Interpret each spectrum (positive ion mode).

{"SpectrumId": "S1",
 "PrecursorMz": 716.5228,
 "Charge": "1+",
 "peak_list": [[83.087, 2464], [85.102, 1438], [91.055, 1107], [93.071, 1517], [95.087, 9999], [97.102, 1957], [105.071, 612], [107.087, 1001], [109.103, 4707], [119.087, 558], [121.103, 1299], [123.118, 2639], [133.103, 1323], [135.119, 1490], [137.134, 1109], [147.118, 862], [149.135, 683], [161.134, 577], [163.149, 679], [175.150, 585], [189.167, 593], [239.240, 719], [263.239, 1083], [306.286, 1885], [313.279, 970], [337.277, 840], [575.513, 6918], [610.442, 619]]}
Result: Ion formula C39H75NO8P+; adduct and structure open. Retention time: 1110 s.

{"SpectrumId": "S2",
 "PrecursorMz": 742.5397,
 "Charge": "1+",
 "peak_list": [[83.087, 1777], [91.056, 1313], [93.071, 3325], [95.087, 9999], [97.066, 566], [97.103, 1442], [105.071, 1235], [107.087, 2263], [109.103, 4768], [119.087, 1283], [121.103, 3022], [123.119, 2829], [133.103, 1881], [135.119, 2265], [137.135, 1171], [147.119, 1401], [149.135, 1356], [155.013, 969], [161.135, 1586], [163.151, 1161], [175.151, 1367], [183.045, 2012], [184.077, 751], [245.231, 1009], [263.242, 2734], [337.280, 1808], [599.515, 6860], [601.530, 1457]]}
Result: Ion formula C41H77NO8P+; adduct and structure open. Retention time: 1108 s.

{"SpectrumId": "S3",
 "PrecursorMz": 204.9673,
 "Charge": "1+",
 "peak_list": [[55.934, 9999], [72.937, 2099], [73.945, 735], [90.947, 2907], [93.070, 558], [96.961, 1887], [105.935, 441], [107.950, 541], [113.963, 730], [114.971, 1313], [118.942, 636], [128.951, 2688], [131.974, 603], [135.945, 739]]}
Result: Reads as inorganic or metal-containing ion. (p = 0.80). Retention time: 1147 s.

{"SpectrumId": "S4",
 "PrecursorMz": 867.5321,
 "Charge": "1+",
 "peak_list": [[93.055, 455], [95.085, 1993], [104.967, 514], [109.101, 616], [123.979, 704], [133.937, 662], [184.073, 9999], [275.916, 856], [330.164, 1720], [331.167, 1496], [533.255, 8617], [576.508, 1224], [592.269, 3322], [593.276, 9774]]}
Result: Low-mass fragments fit 109.101 C8H13+, 95.085 C7H11+. No confident formula. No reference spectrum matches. Retention time: 1108 s.

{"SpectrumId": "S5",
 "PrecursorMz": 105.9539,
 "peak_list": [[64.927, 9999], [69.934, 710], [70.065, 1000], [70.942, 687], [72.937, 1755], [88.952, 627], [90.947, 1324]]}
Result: Reads as inorganic or metal-containing ion. (p = 0.80). Retention time: 1140 s.

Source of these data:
Source: Piper
Instrument: Orbitrap ID-X
Study design: Twenty-seven Piper species were profiled by untargeted LC-HRMS to survey their chemistry, especially alkaloids. Leaf extracts were analysed in data-dependent acquisition mode. Each run is a different species.
Preparation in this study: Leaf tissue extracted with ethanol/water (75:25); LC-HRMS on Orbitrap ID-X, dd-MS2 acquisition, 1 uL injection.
Extract: ethanol/water 75:25
Material: leaf
Method: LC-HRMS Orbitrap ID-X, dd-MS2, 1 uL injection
Title: Piper Plants LC-HRMS Screening
